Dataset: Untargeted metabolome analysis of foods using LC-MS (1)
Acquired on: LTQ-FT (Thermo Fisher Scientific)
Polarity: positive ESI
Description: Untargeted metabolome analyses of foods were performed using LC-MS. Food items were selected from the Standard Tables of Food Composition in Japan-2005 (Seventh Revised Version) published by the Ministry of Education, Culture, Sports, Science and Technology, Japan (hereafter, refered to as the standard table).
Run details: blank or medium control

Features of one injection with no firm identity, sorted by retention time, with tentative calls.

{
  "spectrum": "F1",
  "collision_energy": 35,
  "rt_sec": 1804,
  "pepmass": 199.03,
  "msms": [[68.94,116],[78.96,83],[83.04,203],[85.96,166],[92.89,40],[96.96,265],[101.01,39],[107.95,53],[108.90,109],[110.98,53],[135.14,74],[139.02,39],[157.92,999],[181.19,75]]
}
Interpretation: Likely inorganic or metal-containing ion.

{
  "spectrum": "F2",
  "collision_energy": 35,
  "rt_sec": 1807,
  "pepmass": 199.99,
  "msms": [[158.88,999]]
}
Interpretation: Likely inorganic or metal-containing ion.

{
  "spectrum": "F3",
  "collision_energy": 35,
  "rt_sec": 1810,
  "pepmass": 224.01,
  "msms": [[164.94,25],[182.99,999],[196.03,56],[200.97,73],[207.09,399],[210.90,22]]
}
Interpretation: Likely inorganic or metal-containing ion.
